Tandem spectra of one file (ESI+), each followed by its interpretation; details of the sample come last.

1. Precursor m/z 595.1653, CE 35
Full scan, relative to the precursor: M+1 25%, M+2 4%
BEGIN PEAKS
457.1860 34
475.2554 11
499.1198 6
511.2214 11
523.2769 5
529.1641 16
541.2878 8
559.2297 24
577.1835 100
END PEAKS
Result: Tentative composition C27H31O15+. Much of the strong signal is not assigned to this ion. tR 2193 s.

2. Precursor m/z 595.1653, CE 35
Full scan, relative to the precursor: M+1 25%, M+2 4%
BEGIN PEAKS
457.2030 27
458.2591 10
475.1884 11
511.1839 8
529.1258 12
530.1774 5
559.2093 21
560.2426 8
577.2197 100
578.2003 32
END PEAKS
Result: Tentative composition C27H31O15+. A better scan would help confirm this. Much of the strong signal is not assigned to this ion. tR 2194 s.

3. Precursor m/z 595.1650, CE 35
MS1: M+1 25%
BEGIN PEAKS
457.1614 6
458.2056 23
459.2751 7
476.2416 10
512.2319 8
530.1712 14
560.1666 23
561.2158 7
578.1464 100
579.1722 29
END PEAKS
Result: Tentative composition C27H31O15+. A better scan would help confirm this. tR 2198 s.

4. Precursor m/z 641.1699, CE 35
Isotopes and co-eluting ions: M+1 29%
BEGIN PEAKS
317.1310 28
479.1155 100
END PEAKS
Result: Tentative composition C28H33O17+. A better scan would help confirm this. tR 2199 s.

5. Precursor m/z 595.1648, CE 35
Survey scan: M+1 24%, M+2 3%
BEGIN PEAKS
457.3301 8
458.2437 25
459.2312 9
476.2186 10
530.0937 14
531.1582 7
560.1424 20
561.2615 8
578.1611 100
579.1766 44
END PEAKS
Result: Tentative composition C27H31O15+. tR 2199 s.

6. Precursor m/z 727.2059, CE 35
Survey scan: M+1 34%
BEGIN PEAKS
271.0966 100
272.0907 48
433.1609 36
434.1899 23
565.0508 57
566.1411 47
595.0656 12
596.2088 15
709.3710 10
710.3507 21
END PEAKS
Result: Ranked ion formulas (unconfirmed): C26H40N4O18P+ 0.09. tR 2200 s.

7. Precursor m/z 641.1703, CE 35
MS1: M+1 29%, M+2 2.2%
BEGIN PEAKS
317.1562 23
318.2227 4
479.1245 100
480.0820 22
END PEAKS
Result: Tentative composition C28H33O17+. A better scan would help confirm this. tR 2214 s.

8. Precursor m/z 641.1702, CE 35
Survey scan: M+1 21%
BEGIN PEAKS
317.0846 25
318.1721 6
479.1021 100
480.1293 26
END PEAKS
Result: Ranked ion formulas (unconfirmed): C32H35O10P2+ 0.53. The first would be C32H34O10P2 as [M+H]+. tR 2216 s.

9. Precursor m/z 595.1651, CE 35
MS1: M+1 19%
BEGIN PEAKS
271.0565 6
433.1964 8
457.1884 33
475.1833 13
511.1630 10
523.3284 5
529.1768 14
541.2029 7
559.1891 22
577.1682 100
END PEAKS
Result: Tentative composition C27H31O15+. A better scan would help confirm this. Much of the strong signal is not assigned to this ion. tR 2226 s.

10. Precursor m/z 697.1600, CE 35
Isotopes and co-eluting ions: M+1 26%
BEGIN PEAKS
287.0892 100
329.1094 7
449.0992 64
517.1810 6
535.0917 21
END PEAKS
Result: Ranked ion formulas (unconfirmed): C22H39N2O19P2+ 0.28. tR 2244 s.

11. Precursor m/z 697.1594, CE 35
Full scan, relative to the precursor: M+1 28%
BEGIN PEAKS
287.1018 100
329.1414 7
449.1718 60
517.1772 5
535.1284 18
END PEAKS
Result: Tentative composition C30H33O19+. A better scan would help confirm this. Much of the strong signal is not assigned to this ion. tR 2252 s.

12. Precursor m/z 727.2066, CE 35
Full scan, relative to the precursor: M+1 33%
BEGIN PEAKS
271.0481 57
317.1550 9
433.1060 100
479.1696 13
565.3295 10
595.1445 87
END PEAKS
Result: Tentative composition C32H39O19+. tR 2257 s.

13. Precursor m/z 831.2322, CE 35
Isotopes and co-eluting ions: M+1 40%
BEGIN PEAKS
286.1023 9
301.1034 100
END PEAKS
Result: Tentative composition C39H43O20+. A better scan would help confirm this. tR 2257 s.

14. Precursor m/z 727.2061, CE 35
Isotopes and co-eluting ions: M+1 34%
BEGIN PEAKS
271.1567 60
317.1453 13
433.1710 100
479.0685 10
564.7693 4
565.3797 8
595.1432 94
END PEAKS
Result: Ranked ion formulas (unconfirmed): C24H43N2O21S+ 0.10. tR 2258 s.

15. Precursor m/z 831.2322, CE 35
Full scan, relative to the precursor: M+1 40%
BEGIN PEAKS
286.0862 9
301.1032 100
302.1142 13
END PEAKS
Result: Tentative composition C39H43O20+. A better scan would help confirm this. tR 2259 s.

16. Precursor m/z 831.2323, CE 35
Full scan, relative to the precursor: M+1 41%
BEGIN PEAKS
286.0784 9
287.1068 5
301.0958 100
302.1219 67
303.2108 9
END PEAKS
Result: Tentative composition C39H43O20+. A better scan would help confirm this. Much of the strong signal is not assigned to this ion. tR 2262 s.

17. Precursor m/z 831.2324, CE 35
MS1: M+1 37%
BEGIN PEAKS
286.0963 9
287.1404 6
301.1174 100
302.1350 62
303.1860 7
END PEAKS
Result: Tentative composition C39H43O20+. A better scan would help confirm this. Much of the strong signal is not assigned to this ion. tR 2263 s.

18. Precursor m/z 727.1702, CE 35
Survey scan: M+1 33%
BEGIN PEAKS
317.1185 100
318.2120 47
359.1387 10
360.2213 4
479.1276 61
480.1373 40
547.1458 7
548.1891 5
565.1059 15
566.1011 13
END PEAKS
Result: Ranked ion formulas (unconfirmed): C25H36N4O19P+ 0.10. tR 2304 s.

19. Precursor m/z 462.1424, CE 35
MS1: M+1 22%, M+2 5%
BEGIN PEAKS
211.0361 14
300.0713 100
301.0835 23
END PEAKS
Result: Ranked ion formulas (unconfirmed): C21H25N3O7P+ 0.26. tR 2319 s.

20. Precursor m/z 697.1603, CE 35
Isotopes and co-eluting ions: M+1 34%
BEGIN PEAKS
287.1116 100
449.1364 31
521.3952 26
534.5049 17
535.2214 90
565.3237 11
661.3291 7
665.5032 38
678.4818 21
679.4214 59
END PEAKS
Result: Tentative composition C30H33O19+. Much of the strong signal is not assigned to this ion. tR 2320 s.

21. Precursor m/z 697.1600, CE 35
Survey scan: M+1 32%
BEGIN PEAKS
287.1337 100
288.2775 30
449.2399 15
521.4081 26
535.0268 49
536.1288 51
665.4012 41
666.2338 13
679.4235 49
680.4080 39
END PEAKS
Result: Tentative composition C30H33O19+. Much of the strong signal is not assigned to this ion. tR 2322 s.

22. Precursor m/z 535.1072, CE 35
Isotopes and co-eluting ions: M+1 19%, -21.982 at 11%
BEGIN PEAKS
287.0607 100 = C8H15O11+
449.1679 10
END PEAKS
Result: Tentative composition C24H23O14+. (p = 0.64). tR 2327 s.
Structure candidates, most likely first: Luteolin 7-O-(6''-malonylglucoside), O=C(O)CC(=O)OCC1OC(Oc2cc(O)c3c(=O)cc(-c4ccc(O)c(O)c4)oc3c2)C(O)C(O)C1O as [M+H]+ (18%); O=C(O)CC(=O)OCC1OC(Oc2cc3c(O)cc(O)cc3[o+]c2-c2ccc(O)c(O)c2)C(O)C(O)C1O as [M]+ (9%); something else (73%)

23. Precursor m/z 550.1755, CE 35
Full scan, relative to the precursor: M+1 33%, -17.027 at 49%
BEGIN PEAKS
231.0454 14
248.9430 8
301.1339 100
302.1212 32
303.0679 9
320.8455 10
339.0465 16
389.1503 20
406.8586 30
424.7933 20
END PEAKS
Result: No confident match or formula. tR 2346 s.

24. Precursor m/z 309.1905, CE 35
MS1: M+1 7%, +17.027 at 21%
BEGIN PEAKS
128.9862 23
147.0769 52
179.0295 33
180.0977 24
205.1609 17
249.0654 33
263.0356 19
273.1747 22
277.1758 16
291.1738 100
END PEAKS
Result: Fragments with one fitting formula: 147.0769 C5H11N2O3+. tR 2348 s.

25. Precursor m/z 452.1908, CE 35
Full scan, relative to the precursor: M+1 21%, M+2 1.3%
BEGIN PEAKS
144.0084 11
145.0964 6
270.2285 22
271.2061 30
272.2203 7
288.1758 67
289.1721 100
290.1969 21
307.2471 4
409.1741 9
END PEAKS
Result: Unassigned. tR 2389 s.

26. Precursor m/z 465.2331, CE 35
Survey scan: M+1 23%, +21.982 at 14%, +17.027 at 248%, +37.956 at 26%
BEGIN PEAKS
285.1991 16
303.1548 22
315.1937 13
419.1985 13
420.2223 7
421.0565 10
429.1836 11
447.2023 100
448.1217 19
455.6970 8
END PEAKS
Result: Ranked ion formulas (unconfirmed): C19H34FN4O8+ 0.11. tR 2402 s.

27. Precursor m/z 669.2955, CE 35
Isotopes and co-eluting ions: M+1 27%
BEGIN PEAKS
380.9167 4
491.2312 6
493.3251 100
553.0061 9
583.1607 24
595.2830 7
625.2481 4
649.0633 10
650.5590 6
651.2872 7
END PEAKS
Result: Ranked ion formulas (unconfirmed): C28H46N4NaO13+ 0.12. tR 2435 s.

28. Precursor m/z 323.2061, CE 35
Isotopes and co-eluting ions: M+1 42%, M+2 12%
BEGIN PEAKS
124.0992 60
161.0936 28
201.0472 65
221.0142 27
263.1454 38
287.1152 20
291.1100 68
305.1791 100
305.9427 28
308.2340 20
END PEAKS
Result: Not annotated. tR 2450 s.

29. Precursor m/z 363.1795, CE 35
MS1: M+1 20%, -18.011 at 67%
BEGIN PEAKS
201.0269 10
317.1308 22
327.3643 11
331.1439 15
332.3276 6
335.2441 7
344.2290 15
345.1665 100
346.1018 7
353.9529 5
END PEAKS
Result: Tentative composition C20H27O6+. tR 2474 s.

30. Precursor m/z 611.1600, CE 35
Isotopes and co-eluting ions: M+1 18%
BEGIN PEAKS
287.0615 100 = C8H15O11+
315.0861 4
417.2487 4
431.1889 5
435.0077 5
446.0449 3
449.1329 35
592.2739 4
593.3007 4
END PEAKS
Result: Tentative composition C27H31O16+. Likely class: Flavonoids. (p = 0.89). tR 2482 s.
Structure candidates for C27H30O16 [M+H]+, most likely first: Cyanidin-3,5-di-O-glucoside, [O-]c1cc(-c2[o+]c3cc(O)cc(OC4OC(CO)C(O)C(O)C4O)c3cc2OC2OC(CO)C(O)C(O)C2O)ccc1O (9%); Cyanidin-3-O-sophoroside, [O-]c1cc(-c2[o+]c3cc(O)cc(O)c3cc2OC2OC(CO)C(O)C(O)C2OC2OC(CO)C(O)C(O)C2O)ccc1O (4%); something else (87%)

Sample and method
Listed for the study as a whole: Petroselinum crispum, blank sample
Instrument: LTQ-FT (Thermo Fisher Scientific)
Sample metadata: cultivar: Paramount; treatment: cultivation shelf grown; tissue: shoot; organism: Petroselinum crispum
Data set: LC-MS analysis of parsley
Repository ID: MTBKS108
